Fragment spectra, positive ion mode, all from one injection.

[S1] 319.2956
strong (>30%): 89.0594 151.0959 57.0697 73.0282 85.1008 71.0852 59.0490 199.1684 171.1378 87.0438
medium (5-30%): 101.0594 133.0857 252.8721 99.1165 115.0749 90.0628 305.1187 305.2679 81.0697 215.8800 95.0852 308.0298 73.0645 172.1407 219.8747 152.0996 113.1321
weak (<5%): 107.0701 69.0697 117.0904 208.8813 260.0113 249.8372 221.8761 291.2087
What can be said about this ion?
By mass alone: 133.0857 C6H13O3+, 115.0749 C6H11O2+, 113.1321 C8H17+, 101.0594 C5H9O2+, 99.1165 C7H15+, 95.0852 C7H11+, 89.0594 C4H9O2+, 87.0438 C4H7O2+, 85.1008 C6H13+, 81.0697 C6H9+, 73.0645 C4H9O+, 73.0282 C3H5O2+, 71.0852 C5H11+, 59.0490 C3H7O+, 57.0697 C4H9+. Commonly read as 133.0857 (polyethylene glycol unit), 89.0594 (polyethylene glycol unit), though other structures fit. It comes off at 24.5 min.

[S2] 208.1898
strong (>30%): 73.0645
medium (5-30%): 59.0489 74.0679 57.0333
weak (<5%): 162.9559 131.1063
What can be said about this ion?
Ion C10H26NO3+, likely [M+NH4]+ of C10H22O3; structure open. Class: Organooxygen compounds. It comes off at 24.5 min.
Fragment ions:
  57.0333 = C3H5O+
  59.0489 = C3H7O+
  73.0645 = C4H9O+

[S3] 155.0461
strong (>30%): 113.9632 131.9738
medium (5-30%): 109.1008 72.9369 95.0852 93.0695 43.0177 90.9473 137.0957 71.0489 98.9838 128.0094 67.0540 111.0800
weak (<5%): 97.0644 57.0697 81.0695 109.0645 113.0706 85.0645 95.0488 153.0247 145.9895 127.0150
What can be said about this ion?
Tentative composition C4H12O4P+. May be an in-source fragment. Much of the strong signal is not assigned to this ion. It comes off at 24.6 min.

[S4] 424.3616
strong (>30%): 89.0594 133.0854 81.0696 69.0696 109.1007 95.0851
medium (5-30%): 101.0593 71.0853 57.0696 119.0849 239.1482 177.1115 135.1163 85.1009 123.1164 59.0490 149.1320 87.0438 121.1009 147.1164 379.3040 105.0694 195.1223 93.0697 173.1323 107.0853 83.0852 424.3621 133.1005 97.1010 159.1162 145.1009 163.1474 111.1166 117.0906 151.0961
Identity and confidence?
[M+NH4]+ of C22H46O6; probably Laureth-5, CCCCCCCCCCCCOCCOCCOCCOCCOCCO or a near isomer. It comes off at 24.7 min.
Structure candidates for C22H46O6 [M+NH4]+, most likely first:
  Laureth-5, CCCCCCCCCCCCOCCOCCOCCOCCOCCO (0.26)
  CCCCCCC(C)CCCCOCCOCCOCCOCCOCCO (0.03)
  CCCCCCCCC(C)CCOCCOCCOCCOCCOCCO (0.03)
  not listed (0.68)
Fragment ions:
  57.0696 = C4H9+
  59.0490 = C3H7O+
  69.0696 = C5H9+
  71.0853 = C5H11+
  81.0696 = C6H9+
  83.0852 = C6H11+
  85.1009 = C6H13+
  87.0438 = C4H7O2+
  93.0697 = C7H9+
  95.0851 = C7H11+
  97.1010 = C7H13+
  101.0593 = C5H9O2+
  105.0694 = C8H9+
  107.0853 = C8H11+
  109.1007 = C8H13+
  111.1166 = C8H15+
  117.0906 = C6H13O2+
  119.0849 = C9H11+
  121.1009 = C9H13+
  123.1164 = C9H15+
  133.1005 = C10H13+
  135.1163 = C10H15+
  145.1009 = C11H13+
  147.1164 = C11H15+
  149.1320 = C11H17+
  151.0961 = C6H15O4+
  159.1162 = C12H15+
  163.1474 = C12H19+
  173.1323 = C13H17+
  195.1223 = C8H19O5+
  239.1482 = C10H23O6+
  379.3040 = C20H43O6+ (C2H7N lost)
  424.3621 = precursor

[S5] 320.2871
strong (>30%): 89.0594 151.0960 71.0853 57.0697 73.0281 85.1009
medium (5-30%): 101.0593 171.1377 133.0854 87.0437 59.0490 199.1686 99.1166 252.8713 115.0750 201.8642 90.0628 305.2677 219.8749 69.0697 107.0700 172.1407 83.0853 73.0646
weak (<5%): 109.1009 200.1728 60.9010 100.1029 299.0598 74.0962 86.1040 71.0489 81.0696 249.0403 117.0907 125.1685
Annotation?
By mass alone: 115.0750 C6H11O2+, 107.0700 C4H11O3+, 101.0593 C5H9O2+, 99.1166 C7H15+, 89.0594 C4H9O2+, 87.0437 C4H7O2+, 85.1009 C6H13+, 83.0853 C6H11+, 73.0646 C4H9O+, 73.0281 C3H5O2+, 71.0853 C5H11+, 69.0697 C5H9+, 59.0490 C3H7O+, 57.0697 C4H9+. Commonly read as 89.0594 (polyethylene glycol unit), though other structures fit. It comes off at 24.7 min.

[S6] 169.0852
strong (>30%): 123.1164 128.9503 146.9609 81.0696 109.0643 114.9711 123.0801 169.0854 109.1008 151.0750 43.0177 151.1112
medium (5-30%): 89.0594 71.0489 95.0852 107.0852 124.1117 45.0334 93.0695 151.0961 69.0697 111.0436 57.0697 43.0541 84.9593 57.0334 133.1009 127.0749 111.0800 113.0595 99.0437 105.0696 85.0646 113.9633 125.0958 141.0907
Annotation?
Ion C9H13O3+, likely [M+H]+ of C9H12O3; structure open. It comes off at 24.8 min.
Fragment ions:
  43.0177 = C2H3O+
  43.0541 = C3H7+
  45.0334 = C2H5O+
  57.0334 = C3H5O+
  57.0697 = C4H9+
  69.0697 = C5H9+
  71.0489 = C4H7O+ (C5H6O2 lost)
  81.0696 = C6H9+ (C3H4O3 lost)
  85.0646 = C5H9O+ (C4H4O2 lost)
  89.0594 = C4H9O2+ (C5H4O lost)
  93.0695 = C7H9+ (C2H4O3 lost)
  95.0852 = C7H11+ (C2H2O3 lost)
  99.0437 = C5H7O2+ (C4H6O lost)
  105.0696 = C8H9+ (CH2O2 + H2O lost)
  107.0852 = C8H11+ (CH2O3 lost)
  109.0643 = C7H9O+ (C2H4O2 lost)
  111.0436 = C6H7O2+ (C3H6O lost)
  111.0800 = C7H11O+ (C2H2O2 lost)
  113.0595 = C6H9O2+ (C3H4O lost)
  123.0801 = C8H11O+ (CH2O2 lost)
  125.0958 = C8H13O+ (CO2 lost)
  127.0749 = C7H11O2+ (C2H2O lost)
  141.0907 = C8H13O2+ (CO lost)
  151.0750 = C9H11O2+ (H2O lost)
  169.0854 = precursor

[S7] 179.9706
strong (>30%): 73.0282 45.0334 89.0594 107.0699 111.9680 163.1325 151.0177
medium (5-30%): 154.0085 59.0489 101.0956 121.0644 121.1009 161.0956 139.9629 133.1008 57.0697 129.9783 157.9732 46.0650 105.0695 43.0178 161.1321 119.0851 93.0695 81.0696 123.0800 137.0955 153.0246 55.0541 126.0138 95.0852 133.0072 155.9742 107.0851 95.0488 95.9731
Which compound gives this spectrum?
By mass alone: 43.0178 C2H3O+. It comes off at 24.8 min.

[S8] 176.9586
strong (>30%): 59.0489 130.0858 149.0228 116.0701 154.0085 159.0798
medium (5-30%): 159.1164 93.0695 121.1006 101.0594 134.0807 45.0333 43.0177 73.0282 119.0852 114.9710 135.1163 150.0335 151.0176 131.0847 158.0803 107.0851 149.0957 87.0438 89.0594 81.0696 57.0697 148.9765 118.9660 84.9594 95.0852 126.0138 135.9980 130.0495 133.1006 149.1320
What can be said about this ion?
Unknown. It comes off at 24.8 min.

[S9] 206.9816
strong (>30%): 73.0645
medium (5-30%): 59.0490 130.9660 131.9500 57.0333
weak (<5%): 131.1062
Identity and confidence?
Unassigned. It comes off at 24.8 min.

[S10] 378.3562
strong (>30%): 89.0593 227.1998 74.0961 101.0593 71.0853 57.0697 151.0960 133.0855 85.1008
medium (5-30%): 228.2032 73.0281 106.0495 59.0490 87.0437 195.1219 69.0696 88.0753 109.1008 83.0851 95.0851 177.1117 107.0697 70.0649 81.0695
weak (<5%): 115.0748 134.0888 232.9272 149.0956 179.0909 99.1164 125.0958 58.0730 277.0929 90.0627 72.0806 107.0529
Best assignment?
Tentative composition C21H48NO4+. It comes off at 24.9 min.
Fragment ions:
  57.0697 = C4H9+
  59.0490 = C3H7O+
  69.0696 = C5H9+
  71.0853 = C5H11+
  73.0281 = C3H5O2+
  81.0695 = C6H9+
  83.0851 = C6H11+
  85.1008 = C6H13+
  87.0437 = C4H7O2+
  95.0851 = C7H11+
  99.1164 = C7H15+
  101.0593 = C5H9O2+
  107.0697 = C4H11O3+
  109.1008 = C8H13+
  115.0748 = C6H11O2+
  125.0958 = C8H13O+
  151.0960 = C6H15O4+

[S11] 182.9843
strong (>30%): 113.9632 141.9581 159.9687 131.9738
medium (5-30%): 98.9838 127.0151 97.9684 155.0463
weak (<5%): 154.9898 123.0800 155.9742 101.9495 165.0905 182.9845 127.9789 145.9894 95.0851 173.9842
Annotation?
Reads as iron adduct ion (FeC5H7N2O2+). It comes off at 24.9 min.

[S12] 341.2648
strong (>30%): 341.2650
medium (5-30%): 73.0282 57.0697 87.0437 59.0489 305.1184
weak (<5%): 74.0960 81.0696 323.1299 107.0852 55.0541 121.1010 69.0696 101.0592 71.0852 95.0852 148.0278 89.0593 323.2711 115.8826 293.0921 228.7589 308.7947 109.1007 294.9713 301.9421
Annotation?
Tentative composition C18H38NaO4+. It comes off at 24.9 min.
Fragment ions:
  55.0541 = C4H7+
  57.0697 = C4H9+
  59.0489 = C3H7O+
  69.0696 = C5H9+
  71.0852 = C5H11+
  73.0282 = C3H5O2+
  81.0696 = C6H9+
  87.0437 = C4H7O2+
  95.0852 = C7H11+
  101.0592 = C5H9O2+
  107.0852 = C8H11+
  109.1007 = C8H13+
  121.1010 = C9H13+
  341.2650 = precursor

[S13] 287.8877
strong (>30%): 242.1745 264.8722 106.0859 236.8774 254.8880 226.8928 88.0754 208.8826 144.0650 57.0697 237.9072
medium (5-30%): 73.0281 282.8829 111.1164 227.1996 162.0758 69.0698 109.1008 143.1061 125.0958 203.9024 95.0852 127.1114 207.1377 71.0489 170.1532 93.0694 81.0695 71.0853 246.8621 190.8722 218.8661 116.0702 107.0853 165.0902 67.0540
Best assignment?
By mass alone: 81.0695 C6H9+, 73.0281 C3H5O2+, 71.0853 C5H11+, 71.0489 C4H7O+, 69.0698 C5H9+, 67.0540 C5H7+, 57.0697 C4H9+. It comes off at 25.0 min.

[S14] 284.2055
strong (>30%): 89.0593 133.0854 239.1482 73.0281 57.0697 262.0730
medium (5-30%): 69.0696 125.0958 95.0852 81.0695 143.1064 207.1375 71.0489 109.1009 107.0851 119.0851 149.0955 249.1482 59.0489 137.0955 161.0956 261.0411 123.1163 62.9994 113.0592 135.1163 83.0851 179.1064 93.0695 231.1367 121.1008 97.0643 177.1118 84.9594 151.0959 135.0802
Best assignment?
Tentative composition C12H30NO6+. This spectrum alone may not be enough to confirm it. It comes off at 25.0 min.
Structure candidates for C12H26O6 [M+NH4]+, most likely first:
  3,6,9,12,15-Pentaoxaheptadecan-1-ol, CCOCCOCCOCCOCCOCCO (0.34)
  not listed (0.66)
Fragment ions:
  57.0697 = C4H9+
  59.0489 = C3H7O+
  69.0696 = C5H9+
  71.0489 = C4H7O+
  73.0281 = C3H5O2+
  81.0695 = C6H9+
  83.0851 = C6H11+
  89.0593 = C4H9O2+
  93.0695 = C7H9+
  95.0852 = C7H11+
  97.0643 = C6H9O+
  107.0851 = C8H11+
  109.1009 = C8H13+
  113.0592 = C6H9O2+
  119.0851 = C9H11+
  121.1008 = C9H13+
  123.1163 = C9H15+
  125.0958 = C8H13O+
  133.0854 = C6H13O3+
  135.0802 = C9H11O+
  135.1163 = C10H15+
  137.0955 = C9H13O+
  143.1064 = C8H15O2+
  149.0955 = C10H13O+
  151.0959 = C6H15O4+
  239.1482 = C10H23O6+ (C2H7N lost)

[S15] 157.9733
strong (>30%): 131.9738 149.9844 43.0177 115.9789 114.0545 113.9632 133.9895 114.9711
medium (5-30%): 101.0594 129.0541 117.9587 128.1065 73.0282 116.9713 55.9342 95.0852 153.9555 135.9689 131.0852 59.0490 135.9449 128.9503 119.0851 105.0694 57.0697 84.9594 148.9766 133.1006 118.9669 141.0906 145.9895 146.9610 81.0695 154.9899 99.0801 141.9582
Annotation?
No annotation. It comes off at 25.0 min.

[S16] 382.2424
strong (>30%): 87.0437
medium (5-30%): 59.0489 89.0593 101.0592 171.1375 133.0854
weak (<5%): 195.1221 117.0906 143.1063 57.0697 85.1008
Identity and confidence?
Tentative formulas, best first: C17H36NO8+, score 0.52. If right, neutral C17H32O8, [M+NH4]+. If C17H36NO8+: fragment formulas: 195.1221 C8H19O5+, 171.1375 C10H19O2+, 143.1063 C8H15O2+, 133.0854 C6H13O3+, 117.0906 C6H13O2+, 101.0592 C5H9O2+, 89.0593 C4H9O2+, 87.0437 C4H7O2+, 59.0489 C3H7O+, 57.0697 C4H9+. It comes off at 25.1 min.

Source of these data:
Organism: Archangium primigenium
Acquired on: Orbitrap Fusion
Method: Orbitrap Fusion
Project: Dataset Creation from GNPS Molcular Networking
